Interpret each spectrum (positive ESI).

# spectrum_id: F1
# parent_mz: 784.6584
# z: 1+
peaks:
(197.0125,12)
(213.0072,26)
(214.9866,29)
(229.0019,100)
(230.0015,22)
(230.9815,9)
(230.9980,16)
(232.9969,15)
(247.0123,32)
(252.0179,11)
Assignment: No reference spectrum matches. Formula: undetermined. Retention 6.8 min.

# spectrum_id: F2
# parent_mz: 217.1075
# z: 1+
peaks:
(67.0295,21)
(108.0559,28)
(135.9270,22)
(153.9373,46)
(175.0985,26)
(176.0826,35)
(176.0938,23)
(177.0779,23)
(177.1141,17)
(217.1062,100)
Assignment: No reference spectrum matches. Formula: undetermined. By mass alone: 108.0559 C5H6N3+, 67.0295 C3H3N2+. Retention 7.2 min.

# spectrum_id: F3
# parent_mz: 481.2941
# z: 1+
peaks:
(81.0702,33) C6H9+
(95.0857,100) C7H11+
(109.1016,43) C8H13+
(121.1017,29) C9H13+
(177.1644,28) C13H21+
(195.1753,41) C13H23O+
(201.1647,32) C15H21+
(229.1955,36) C17H25+
(423.3629,44)
(441.3734,41)
Assignment: Ion formula probably C23H46O8P+. A better scan would help confirm this. Retention 5.4 min.

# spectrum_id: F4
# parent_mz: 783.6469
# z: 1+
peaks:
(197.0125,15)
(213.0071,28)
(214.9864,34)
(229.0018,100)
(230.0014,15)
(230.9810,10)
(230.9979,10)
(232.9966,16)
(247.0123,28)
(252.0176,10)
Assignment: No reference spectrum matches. Formula: undetermined. Retention 7.6 min.

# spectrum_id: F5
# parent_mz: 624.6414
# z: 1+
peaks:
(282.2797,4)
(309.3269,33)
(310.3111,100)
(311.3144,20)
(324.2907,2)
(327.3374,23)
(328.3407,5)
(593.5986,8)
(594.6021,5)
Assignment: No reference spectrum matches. Ranked ion formulas (unconfirmed): C39H82N3O2+, score 0.19. Retention 6.8 min.

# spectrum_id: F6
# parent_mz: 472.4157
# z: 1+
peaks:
(58.0293,10) C2H4NO+
(81.0702,14) C6H9+
(95.0857,8) C7H11+
(109.1015,6) C8H13+
(171.0146,14)
(229.0017,10)
(433.3003,7)
(454.4055,22) C31H52NO+ (loss of H2O)
(455.4125,6) C31H53NO+•
(472.4157,100) C31H54NO2+ precursor
Assignment: Ion formula probably C31H54NO2+. Retention 6.1 min.

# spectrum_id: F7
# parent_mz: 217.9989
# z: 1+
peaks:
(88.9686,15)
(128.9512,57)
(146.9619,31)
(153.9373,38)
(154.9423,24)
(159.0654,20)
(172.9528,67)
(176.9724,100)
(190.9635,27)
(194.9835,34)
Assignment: Likely inorganic or metal-containing ion. Retention 9.0 min.

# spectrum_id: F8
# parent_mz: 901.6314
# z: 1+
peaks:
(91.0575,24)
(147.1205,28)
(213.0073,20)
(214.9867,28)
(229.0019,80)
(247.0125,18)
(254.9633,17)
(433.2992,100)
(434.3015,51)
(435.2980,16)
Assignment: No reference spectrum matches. Formula: undetermined. Retention 6.2 min.

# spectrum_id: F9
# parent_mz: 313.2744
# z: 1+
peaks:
(67.0547,39) C5H7+
(69.0703,79) C5H9+
(81.0702,79) C6H9+
(83.0858,74) C6H11+
(95.0857,82) C7H11+
(97.1014,76) C7H13+
(109.1016,50) C8H13+
(121.1016,52) C9H13+
(135.1174,39) C10H15+
(187.1125,100)
Assignment: Ion formula C19H37O3+; adduct and structure open. Retention 5.1 min.

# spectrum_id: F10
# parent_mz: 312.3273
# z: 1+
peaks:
(57.0705,9) C4H9+
(71.0859,8) C5H11+
(81.0701,9) C6H9+
(83.0858,5) C6H11+
(95.0858,8) C7H11+
(109.1016,6) C8H13+
(256.2638,21) C16H34NO+ (loss of C4H8)
(270.2791,7) C17H36NO+ (loss of C3H6)
(271.2832,6)
(312.3269,100) C20H42NO+ precursor
Assignment: Ion formula probably C20H42NO+. A better scan would help confirm this. Retention 5.9 min.

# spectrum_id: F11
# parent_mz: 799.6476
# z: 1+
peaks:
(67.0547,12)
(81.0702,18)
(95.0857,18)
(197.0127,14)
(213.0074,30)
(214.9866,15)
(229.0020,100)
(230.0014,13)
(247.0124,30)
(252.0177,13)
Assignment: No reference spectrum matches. Formula: undetermined. By mass alone: 95.0857 C7H11+, 81.0702 C6H9+, 67.0547 C5H7+. Retention 6.6 min.

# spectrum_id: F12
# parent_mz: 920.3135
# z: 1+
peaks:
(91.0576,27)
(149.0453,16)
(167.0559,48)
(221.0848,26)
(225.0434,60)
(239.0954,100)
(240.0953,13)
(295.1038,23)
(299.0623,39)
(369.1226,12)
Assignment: Likely siloxane background ion. Retention 6.2 min.

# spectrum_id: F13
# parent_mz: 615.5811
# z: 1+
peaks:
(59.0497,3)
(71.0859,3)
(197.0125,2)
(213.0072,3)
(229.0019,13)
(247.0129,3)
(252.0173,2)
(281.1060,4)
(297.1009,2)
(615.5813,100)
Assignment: Ion formula C38H76N2NaO2+; adduct and structure open. This ion alone may not settle the call. Retention 6.9 min.

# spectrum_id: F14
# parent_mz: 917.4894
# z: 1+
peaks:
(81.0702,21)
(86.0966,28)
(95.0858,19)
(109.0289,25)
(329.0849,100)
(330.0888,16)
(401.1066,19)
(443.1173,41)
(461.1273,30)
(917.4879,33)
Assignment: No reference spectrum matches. Formula: undetermined. By mass alone: 109.0289 C6H5O2+, 95.0858 C7H11+, 86.0966 C5H12N+, 81.0702 C6H9+. Retention 5.0 min.

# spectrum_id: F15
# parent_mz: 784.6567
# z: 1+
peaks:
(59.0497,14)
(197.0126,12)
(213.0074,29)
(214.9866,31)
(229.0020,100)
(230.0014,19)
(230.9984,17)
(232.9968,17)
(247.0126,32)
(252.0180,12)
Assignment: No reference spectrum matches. Formula: undetermined. By mass alone: 59.0497 C3H7O+. Retention 6.3 min.

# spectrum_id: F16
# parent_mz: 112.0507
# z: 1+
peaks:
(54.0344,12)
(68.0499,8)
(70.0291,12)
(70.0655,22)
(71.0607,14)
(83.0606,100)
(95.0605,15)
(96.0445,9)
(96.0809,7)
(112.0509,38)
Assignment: Likely formula C4H5N3O ([M+H]+, ion C4H6N3O+). Retention 6.4 min.

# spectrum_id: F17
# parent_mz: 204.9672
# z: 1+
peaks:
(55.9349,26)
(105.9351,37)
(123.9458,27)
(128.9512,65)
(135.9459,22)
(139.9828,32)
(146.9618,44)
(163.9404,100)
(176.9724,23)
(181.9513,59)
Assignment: Likely inorganic or metal-containing ion. Retention 8.1 min.

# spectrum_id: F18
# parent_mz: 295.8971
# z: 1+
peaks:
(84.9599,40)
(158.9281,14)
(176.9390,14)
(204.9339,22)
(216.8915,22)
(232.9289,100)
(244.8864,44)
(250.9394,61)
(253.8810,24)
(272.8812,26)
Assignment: Likely inorganic or metal-containing ion. Retention 8.4 min.

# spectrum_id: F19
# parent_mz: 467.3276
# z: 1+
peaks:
(72.0812,14) C4H10N+
(95.0857,11) C7H11+
(98.9844,40)
(151.0759,17) C9H11O2+
(155.0109,100)
(159.0920,27) C10H11N2+
(173.0216,12)
(188.0714,78) C11H10NO2+
(205.0979,20) C11H13N2O2+
(229.0477,14)
Assignment: A weak lead: FA 18:2 amide of tryptophan, C29H42N2O3, [M+H]+. Retention 5.6 min.

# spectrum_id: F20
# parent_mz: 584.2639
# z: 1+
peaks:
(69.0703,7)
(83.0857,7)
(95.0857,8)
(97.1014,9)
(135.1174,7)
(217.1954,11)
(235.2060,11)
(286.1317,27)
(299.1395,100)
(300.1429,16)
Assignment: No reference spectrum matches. Formula: undetermined. By mass alone: 135.1174 C10H15+, 97.1014 C7H13+, 95.0857 C7H11+, 83.0857 C6H11+, 69.0703 C5H9+. Retention 6.0 min.

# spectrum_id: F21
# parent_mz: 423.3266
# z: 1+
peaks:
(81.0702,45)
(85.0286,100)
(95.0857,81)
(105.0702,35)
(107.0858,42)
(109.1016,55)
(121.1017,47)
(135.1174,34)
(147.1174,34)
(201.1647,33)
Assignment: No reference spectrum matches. Formula: undetermined. By mass alone: 147.1174 C11H15+, 135.1174 C10H15+, 121.1017 C9H13+, 109.1016 C8H13+, 107.0858 C8H11+, 105.0702 C8H9+, 95.0857 C7H11+, 85.0286 C4H5O2+, 81.0702 C6H9+. Retention 5.3 min.

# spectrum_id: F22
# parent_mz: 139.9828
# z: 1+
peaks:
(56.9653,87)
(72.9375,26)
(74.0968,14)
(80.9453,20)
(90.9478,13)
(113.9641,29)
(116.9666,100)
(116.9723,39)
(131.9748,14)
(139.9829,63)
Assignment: Likely inorganic or metal-containing ion. Retention 8.8 min.

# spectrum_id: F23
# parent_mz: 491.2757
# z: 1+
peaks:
(81.0702,38) C6H9+
(95.0857,43) C7H11+
(109.1016,34) C8H13+
(121.1017,29) C9H13+
(155.0108,42)
(176.9930,100) C3H7NaO5P+
(195.0039,40) C3H9NaO6P+
(251.0296,72) C6H13NaO7P+
(339.2900,49) C21H39O3+
(491.2753,84) C22H45NaO8P+ precursor
Assignment: Likely the lipid LPG O-16:1 (C22H45O8P, [M+Na]+). This ion alone may not settle the call. Retention 5.5 min.

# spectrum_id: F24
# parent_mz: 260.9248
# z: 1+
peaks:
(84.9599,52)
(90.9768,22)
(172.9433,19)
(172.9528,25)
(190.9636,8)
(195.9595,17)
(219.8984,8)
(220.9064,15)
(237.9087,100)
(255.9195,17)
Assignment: Likely inorganic or metal-containing ion. Retention 8.4 min.

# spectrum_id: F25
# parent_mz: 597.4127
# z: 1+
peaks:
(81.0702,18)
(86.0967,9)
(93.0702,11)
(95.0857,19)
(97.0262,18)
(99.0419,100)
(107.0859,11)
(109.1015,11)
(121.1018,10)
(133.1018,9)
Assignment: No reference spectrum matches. Formula: undetermined. By mass alone: 133.1018 C10H13+, 121.1018 C9H13+, 109.1015 C8H13+, 107.0859 C8H11+, 95.0857 C7H11+, 93.0702 C7H9+, 86.0967 C5H12N+, 81.0702 C6H9+. Retention 5.5 min.

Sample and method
Organism or sample type: Mus musculus
Instrument: Q-Exactive
Study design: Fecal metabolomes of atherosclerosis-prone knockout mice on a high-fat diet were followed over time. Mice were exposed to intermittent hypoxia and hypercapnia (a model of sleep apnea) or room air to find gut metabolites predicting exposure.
Material: feces
Data set: assorted dataset
Accession: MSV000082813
